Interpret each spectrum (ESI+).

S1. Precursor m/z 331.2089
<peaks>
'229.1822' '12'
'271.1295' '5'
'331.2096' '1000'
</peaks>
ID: Ion formula C15H32NaO6+; adduct and structure open. This ion alone may not settle the call. RT = 8.6 min

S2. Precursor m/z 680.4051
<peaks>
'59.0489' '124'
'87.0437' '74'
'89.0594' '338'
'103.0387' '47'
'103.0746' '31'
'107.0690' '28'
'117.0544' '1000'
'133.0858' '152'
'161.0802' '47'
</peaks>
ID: [M+NH4]+ of C29H58O16; best candidate, uncertain: COC(=O)COCCOCCOCCOCCOCCOCCOCCOCCOCCOCCOCCOCCOCCO. Likely class: Carboxylic acids and derivatives. RT = 8.7 min.
Structure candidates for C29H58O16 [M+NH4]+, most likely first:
- 0.68 COC(=O)COCCOCCOCCOCCOCCOCCOCCOCCOCCOCCOCCOCCOCCO
- 0.03 O=C(O)CCOCCOCCOCCOCCOCCOCCOCCOCCOCCOCCOCCOCCOCCO
- 0.29 something else
Peak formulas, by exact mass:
- 161.0802 C7H13O4+
- 133.0858 C6H13O3+
- 117.0544 C5H9O3+
- 103.0387 C4H7O3+
- 89.0594 C4H9O2+
- 87.0437 C4H7O2+
- 59.0489 C3H7O+

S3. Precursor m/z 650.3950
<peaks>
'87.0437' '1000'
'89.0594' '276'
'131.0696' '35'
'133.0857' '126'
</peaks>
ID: Likely CC(=O)OCCOCCOCCOCCOCCOCCOCCOCCOCCOCCOCCOCCOCCO (C28H56O15, [M+NH4]+). Likely class: Carboxylic acids and derivatives. RT = 8.7 min.
Structure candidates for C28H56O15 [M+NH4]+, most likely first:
- 0.75 CC(=O)OCCOCCOCCOCCOCCOCCOCCOCCOCCOCCOCCOCCOCCO
- 0.25 something else
Peak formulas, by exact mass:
- 133.0857 C6H13O3+
- 89.0594 C4H9O2+
- 87.0437 C4H7O2+

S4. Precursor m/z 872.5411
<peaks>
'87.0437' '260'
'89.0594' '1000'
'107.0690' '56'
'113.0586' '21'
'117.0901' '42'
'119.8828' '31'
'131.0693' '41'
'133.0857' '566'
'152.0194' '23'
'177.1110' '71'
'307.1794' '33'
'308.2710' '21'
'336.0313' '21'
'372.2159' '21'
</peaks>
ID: Likely OCCOCCOCCOCCOCCOCCOCCOCCOCCOCCOCCOCCOCCOCCOCCOCCOCCOCCOCCO (C38H78O20, [M+NH4]+). Likely class: Organooxygen compounds. RT = 8.7 min.
Structure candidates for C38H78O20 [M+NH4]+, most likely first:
- 0.72 OCCOCCOCCOCCOCCOCCOCCOCCOCCOCCOCCOCCOCCOCCOCCOCCOCCOCCOCCO
- 0.28 something else
Peak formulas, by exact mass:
- 177.1110 C8H17O4+
- 133.0857 C6H13O3+
- 131.0693 C6H11O3+
- 117.0901 C6H13O2+
- 89.0594 C4H9O2+
- 87.0437 C4H7O2+

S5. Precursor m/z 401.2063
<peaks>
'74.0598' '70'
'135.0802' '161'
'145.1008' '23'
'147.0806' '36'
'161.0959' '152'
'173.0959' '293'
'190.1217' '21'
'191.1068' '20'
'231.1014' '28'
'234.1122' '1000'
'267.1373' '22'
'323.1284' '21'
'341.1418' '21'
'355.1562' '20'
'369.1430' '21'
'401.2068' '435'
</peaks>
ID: Ion C22H29N2O5+, likely [M+H]+ of C22H28N2O5; structure open. RT = 8.7 min.
Structure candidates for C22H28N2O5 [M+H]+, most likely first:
- 0.20 CC(Cc1ccc(OCC2CNC(=O)O2)cc1)NCC(O)COc1ccccc1 (in silico)
- 0.80 something else
Peak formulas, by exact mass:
- 401.2068 precursor
- 234.1122 C13H16NO3+
- 173.0959 C12H13O+
- 161.0959 C11H13O+
- 135.0802 C9H11O+
- 74.0598 C3H8NO+

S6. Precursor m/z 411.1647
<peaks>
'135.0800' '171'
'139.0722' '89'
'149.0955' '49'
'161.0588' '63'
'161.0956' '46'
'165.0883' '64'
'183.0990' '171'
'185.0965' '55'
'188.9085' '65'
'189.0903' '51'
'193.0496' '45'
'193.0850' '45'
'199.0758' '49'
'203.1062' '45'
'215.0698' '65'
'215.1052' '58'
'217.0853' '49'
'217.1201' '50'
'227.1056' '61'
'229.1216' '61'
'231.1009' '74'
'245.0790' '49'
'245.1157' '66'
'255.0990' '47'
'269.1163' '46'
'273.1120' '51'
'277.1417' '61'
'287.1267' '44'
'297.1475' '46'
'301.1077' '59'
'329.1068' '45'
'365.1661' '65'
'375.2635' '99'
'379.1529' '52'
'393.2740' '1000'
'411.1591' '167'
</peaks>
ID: Ion formula probably C20H27O9+. This ion alone may not settle the call. RT = 8.9 min

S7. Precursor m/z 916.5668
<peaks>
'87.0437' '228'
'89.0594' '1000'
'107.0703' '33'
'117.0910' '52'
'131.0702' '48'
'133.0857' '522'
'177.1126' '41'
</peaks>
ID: Likely OCCOCCOCCOCCOCCOCCOCCOCCOCCOCCOCCOCCOCCOCCOCCOCCOCCOCCOCCOCCO (C40H82O21, [M+NH4]+). Likely class: Organooxygen compounds. RT = 8.9 min.
Structure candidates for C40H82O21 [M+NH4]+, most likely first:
- 0.77 OCCOCCOCCOCCOCCOCCOCCOCCOCCOCCOCCOCCOCCOCCOCCOCCOCCOCCOCCOCCO
- 0.23 something else
Peak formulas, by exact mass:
- 177.1126 C8H17O4+
- 133.0857 C6H13O3+
- 131.0702 C6H11O3+
- 117.0910 C6H13O2+
- 89.0594 C4H9O2+
- 87.0437 C4H7O2+

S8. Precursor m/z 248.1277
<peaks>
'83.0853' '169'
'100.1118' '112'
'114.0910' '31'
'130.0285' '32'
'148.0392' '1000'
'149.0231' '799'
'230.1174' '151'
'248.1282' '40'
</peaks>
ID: Likely 2-(cyclohexylcarbamoyl)benzoic acid, O=C(O)c1ccccc1C(=O)NC1CCCCC1 (C14H17NO3, [M+H]+). Likely class: Benzene and substituted derivatives. RT = 9.1 min.
Structure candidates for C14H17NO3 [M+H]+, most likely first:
- 0.76 2-(cyclohexylcarbamoyl)benzoic acid, O=C(O)c1ccccc1C(=O)NC1CCCCC1
- 0.24 something else
Peak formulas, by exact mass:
- 248.1282 precursor
- 230.1174 C14H16NO2+
- 149.0231 C8H5O3+
- 148.0392 C8H6NO2+
- 100.1118 C6H14N+
- 83.0853 C6H11+

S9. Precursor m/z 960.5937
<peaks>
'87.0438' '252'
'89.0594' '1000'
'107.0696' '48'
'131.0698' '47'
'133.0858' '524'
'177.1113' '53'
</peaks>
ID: Likely OCCOCCOCCOCCOCCOCCOCCOCCOCCOCCOCCOCCOCCOCCOCCOCCOCCOCCOCCOCCOCCO (C42H86O22, [M+NH4]+). Likely class: Organooxygen compounds. RT = 9.1 min.
Structure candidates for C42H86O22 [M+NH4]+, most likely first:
- 0.77 OCCOCCOCCOCCOCCOCCOCCOCCOCCOCCOCCOCCOCCOCCOCCOCCOCCOCCOCCOCCOCCO
- 0.23 something else
Peak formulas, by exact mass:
- 177.1113 C8H17O4+
- 133.0858 C6H13O3+
- 131.0698 C6H11O3+
- 107.0696 C4H11O3+
- 89.0594 C4H9O2+
- 87.0438 C4H7O2+

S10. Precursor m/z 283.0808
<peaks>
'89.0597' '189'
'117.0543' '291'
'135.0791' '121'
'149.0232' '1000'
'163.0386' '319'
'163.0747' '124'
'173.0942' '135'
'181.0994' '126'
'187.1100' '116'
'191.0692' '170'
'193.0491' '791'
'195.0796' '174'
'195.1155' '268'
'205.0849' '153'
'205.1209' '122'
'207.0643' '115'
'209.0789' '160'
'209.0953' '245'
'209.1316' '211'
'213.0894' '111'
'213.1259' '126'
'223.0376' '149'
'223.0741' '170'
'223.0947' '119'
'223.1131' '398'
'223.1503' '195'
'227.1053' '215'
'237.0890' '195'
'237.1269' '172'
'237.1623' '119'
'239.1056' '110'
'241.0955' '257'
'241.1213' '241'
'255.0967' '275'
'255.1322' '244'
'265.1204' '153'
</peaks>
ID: Ion C13H15O7+, likely [M+H]+ of C13H14O7; structure open. RT = 9.3 min

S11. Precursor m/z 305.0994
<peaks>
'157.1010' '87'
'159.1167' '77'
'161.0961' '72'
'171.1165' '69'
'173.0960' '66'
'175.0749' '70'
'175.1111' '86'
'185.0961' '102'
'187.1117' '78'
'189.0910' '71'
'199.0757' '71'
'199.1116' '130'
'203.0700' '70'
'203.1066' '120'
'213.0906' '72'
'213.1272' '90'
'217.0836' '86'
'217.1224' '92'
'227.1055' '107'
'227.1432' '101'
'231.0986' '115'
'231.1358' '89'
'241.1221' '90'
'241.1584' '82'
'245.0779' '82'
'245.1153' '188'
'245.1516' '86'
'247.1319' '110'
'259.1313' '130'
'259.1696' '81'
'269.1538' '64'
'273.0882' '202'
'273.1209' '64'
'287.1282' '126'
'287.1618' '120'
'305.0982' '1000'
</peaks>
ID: Ion formula probably C14H18NaO6+. A better scan would help confirm this. RT = 9.4 min.
Peak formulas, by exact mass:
- 305.0982 precursor
- 245.0779 C12H14NaO4+
- 231.0986 C12H16NaO3+
- 217.0836 C11H14NaO3+
- 213.0906 C14H13O2+
- 203.1066 C13H15O2+
- 203.0700 C12H11O3+
- 199.0757 C13H11O2+
- 189.0910 C12H13O2+
- 187.1117 C13H15O+
- 185.0961 C13H13O+
- 175.1111 C12H15O+
- 175.0749 C11H11O2+
- 173.0960 C12H13O+
- 161.0961 C11H13O+
- 159.1167 C12H15+
- 157.1010 C12H13+

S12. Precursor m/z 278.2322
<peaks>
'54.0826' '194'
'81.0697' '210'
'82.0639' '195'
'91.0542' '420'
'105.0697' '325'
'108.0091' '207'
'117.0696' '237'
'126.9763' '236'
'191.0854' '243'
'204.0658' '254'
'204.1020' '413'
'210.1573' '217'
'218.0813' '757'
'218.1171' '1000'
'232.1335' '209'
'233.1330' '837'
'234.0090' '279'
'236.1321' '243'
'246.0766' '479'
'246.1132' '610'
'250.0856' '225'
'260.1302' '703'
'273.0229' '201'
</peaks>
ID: No confident formula. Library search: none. RT = 9.5 min

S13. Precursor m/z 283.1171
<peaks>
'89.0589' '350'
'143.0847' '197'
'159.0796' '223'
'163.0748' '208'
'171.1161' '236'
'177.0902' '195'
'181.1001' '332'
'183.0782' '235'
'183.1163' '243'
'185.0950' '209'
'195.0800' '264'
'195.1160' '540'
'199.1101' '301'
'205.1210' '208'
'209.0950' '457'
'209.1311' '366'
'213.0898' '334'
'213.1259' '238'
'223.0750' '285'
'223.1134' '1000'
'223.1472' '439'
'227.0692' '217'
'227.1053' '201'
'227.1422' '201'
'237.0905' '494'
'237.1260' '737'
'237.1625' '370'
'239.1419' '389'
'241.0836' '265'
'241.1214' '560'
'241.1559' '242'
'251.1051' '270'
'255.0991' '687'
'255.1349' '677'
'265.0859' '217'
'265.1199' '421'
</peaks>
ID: Ion formula probably C14H19O6+. A better scan would help confirm this. RT = 9.6 min

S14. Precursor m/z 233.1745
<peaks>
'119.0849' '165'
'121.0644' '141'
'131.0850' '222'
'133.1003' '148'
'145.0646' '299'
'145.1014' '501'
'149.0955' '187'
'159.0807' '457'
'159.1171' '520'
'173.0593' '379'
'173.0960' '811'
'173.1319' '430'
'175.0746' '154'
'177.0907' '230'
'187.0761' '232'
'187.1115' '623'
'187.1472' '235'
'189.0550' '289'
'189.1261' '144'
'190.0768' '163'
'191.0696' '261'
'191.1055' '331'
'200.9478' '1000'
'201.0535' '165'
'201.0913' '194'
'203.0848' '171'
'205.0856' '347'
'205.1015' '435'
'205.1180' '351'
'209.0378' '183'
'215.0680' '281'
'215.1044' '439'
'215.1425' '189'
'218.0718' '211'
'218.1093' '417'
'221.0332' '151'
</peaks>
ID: No confident formula. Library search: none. RT = 9.6 min

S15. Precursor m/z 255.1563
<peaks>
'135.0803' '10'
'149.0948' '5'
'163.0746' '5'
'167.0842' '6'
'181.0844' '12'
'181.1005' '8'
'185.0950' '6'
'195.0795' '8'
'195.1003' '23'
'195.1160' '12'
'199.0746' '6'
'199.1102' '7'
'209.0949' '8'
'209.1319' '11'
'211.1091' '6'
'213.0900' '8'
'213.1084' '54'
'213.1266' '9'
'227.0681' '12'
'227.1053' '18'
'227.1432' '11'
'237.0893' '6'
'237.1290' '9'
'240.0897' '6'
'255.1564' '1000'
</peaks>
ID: Mass differences fit C3H6 to 213.1084. No confident formula. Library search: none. RT = 9.6 min

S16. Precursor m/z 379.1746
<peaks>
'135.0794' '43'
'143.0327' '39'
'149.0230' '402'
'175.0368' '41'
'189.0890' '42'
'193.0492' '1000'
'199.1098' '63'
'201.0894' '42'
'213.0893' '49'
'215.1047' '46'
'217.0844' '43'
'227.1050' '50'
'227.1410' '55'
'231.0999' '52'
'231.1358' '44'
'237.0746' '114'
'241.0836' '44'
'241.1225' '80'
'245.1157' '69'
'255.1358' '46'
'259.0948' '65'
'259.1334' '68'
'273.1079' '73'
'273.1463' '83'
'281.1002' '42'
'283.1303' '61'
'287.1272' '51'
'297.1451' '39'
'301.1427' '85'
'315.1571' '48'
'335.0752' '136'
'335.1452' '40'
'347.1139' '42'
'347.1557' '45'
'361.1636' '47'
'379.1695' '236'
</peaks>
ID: Ion C20H27O7+, likely [M+H]+ of C20H26O7; structure open. RT = 9.7 min.
Peak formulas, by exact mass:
- 361.1636 C20H25O6+
- 301.1427 C18H21O4+
- 287.1272 C17H19O4+
- 241.1225 C16H17O2+
- 237.0746 C12H13O5+
- 193.0492 C10H9O4+
- 149.0230 C8H5O3+
- 135.0794 C9H11O+

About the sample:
Source given for the study: environmental samples
MS platform: Q Exactive
Preparation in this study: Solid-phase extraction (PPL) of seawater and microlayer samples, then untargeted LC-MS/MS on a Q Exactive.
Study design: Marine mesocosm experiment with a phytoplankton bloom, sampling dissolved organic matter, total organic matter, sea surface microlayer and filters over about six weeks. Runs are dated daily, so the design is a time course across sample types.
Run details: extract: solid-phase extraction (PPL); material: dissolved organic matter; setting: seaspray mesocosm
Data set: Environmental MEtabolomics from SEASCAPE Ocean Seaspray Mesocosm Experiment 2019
